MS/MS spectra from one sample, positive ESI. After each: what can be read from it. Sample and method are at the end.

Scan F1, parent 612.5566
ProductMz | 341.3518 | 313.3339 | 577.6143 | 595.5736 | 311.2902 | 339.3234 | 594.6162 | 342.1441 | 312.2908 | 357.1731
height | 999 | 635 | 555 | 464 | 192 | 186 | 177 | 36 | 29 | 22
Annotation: Ion formula C37H74NO5+; adduct and structure open. This scan alone may not settle the call. Elutes at 1430 s.

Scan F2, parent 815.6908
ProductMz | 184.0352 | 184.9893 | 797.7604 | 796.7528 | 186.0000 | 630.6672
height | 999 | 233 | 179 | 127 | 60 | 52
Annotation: Tentative composition C47H94N2O6P+. What was isolated is the M+2 isotope of that ion. Elutes at 1422 s.

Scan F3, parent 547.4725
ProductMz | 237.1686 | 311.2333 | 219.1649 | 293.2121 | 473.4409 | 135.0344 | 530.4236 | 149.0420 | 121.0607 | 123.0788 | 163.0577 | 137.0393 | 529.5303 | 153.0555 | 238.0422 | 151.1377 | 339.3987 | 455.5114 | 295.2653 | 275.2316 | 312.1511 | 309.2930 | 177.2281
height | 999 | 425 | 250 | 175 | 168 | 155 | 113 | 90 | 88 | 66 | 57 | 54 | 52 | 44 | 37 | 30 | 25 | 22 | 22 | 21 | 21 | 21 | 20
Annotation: Ion formula C35H63O4+; adduct and structure open. This scan alone may not settle the call. Much of the strong signal is not assigned to this ion. Elutes at 1449 s.

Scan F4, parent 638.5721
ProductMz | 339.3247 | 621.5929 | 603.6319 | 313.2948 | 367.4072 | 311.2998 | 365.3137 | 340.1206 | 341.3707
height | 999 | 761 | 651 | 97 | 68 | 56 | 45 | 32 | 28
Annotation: Tentative composition C39H76NO5+. Much of the strong signal is not assigned to this ion. Elutes at 1425 s.

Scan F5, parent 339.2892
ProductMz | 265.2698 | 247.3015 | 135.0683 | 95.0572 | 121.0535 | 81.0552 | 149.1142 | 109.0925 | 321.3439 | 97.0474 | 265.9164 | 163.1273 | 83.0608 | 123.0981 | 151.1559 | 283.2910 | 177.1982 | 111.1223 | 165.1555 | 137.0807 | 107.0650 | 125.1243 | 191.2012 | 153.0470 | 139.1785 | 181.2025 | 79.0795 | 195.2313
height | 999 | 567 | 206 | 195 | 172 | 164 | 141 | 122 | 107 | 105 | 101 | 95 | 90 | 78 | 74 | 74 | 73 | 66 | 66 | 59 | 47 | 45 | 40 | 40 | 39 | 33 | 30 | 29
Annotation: Ion formula C21H39O3+; adduct and structure open. This scan alone may not settle the call. Much of the strong signal is not assigned to this ion. Elutes at 1414 s.

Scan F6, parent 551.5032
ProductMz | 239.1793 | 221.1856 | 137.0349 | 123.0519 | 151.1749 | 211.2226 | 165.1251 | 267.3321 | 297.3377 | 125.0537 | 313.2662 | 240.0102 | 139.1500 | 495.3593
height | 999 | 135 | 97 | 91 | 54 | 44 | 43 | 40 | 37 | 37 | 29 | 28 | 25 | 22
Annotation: Ion formula C35H67O4+; adduct and structure open. Likely class: Glycerolipids. This scan alone may not settle the call. Elutes at 1416 s.
Peak assignments: 239.1793 C18H23+

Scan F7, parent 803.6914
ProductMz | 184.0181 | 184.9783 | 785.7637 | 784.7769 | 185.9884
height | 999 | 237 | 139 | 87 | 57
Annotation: Tentative composition C46H94N2O6P+. What was isolated is the M+2 isotope of that ion. Elutes at 1447 s.

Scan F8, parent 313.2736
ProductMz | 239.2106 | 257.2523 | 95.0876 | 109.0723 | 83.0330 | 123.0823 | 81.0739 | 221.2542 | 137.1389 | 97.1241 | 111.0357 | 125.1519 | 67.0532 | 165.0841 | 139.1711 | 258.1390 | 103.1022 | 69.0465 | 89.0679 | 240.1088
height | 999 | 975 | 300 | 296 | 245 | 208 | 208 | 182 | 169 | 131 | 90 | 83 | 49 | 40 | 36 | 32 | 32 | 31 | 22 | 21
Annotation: Ion formula C19H37O3+; adduct and structure open. This scan alone may not settle the call. Much of the strong signal is not assigned to this ion. Elutes at 1420 s.

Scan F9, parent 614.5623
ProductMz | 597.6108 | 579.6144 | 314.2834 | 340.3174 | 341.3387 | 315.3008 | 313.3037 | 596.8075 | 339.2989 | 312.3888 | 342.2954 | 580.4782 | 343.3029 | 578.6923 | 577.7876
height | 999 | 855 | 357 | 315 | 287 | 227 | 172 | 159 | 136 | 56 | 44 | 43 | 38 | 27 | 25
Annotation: Tentative composition C37H74NO5+. What was isolated is the M+2 isotope of that ion. Elutes at 1418 s.

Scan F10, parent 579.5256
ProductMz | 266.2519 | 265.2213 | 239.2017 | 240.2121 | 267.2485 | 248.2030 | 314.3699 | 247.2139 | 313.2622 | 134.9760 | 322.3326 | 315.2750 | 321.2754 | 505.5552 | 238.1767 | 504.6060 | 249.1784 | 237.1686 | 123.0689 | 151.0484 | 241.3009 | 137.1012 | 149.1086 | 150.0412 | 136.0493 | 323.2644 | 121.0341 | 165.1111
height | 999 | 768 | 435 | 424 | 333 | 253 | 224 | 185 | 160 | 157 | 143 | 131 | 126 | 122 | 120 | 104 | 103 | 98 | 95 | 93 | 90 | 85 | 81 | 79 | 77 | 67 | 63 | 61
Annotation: Tentative composition C37H69O4+. What was isolated is the M+2 isotope of that ion. Elutes at 1418 s.

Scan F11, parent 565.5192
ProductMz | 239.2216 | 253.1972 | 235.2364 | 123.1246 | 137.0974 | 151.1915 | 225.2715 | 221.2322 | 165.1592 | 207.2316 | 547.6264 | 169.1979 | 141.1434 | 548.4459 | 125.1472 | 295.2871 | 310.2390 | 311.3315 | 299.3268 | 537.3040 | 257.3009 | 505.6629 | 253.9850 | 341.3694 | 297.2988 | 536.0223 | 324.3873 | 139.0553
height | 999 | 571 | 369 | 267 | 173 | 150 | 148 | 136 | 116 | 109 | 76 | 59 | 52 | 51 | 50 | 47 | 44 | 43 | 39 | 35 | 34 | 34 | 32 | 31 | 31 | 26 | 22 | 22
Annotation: Tentative composition C36H69O4+. This scan alone may not settle the call. Elutes at 1437 s.

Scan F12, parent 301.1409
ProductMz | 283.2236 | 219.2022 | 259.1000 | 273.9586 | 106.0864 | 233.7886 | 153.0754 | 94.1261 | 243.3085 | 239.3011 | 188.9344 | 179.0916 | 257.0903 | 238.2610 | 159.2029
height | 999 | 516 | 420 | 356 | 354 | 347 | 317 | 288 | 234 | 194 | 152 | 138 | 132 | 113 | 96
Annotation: Ion formula C16H22NaO4+; adduct and structure open. Another ion of the same compound would help confirm this. Much of the strong signal is not assigned to this ion. Elutes at 1453 s.

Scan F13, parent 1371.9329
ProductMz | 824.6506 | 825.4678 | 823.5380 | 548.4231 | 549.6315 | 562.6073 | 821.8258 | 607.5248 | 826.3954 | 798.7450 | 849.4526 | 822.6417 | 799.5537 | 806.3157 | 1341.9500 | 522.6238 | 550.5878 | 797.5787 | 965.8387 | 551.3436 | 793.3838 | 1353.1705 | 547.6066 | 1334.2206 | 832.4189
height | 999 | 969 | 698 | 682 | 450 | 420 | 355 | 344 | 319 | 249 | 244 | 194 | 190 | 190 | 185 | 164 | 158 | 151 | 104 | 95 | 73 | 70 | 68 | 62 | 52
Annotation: Tentative composition C75H137O17P2+. Another ion of the same compound would help confirm this. Much of the strong signal is not assigned to this ion. Elutes at 1458 s.

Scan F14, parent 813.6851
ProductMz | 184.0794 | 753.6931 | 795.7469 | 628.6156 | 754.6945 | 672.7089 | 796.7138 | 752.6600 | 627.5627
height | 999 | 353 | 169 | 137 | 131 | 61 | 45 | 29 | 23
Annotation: Tentative composition C47H94N2O6P+. This scan alone may not settle the call. Much of the strong signal is not assigned to this ion. Elutes at 1439 s.

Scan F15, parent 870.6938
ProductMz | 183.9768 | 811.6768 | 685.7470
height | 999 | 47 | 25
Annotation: Tentative composition C50H97NO8P+. Elutes at 1461 s.

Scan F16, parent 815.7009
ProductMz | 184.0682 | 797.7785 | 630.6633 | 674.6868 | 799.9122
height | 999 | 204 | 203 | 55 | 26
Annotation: Tentative composition C47H96N2O6P+. Elutes at 1463 s.

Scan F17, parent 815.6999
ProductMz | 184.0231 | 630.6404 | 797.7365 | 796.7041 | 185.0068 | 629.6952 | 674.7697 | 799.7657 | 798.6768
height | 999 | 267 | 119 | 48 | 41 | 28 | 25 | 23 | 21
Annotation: Tentative composition C47H96N2O6P+. Elutes at 1442 s.

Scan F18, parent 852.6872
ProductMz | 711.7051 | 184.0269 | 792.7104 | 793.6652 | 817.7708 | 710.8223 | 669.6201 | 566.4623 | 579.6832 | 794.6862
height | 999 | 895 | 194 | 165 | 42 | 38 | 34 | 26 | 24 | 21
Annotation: Tentative composition C50H95NO7P+. This scan alone may not settle the call. Elutes at 1456 s.

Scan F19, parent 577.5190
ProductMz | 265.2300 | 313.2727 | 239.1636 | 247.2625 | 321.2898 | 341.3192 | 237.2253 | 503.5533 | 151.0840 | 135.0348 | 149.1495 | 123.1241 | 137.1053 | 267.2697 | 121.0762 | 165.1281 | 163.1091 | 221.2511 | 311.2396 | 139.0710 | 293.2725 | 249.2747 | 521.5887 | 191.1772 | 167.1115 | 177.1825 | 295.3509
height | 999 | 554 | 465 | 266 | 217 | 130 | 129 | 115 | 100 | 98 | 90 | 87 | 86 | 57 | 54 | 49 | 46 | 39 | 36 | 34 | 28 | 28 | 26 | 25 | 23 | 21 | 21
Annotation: Tentative composition C37H69O4+. Elutes at 1419 s.

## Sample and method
Organism or sample type: Homo sapiens
Instrument: LTQ Orbitrap Velos
Strain: Huh7 cell line
Time: 72 h
Material: cultured cells (lipid extract)
Dose: 30 uM
Method: positive ion mode lipidomics, LC-MS/MS
Data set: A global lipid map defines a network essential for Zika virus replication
Keywords: lipidomics, Zika virus
Repository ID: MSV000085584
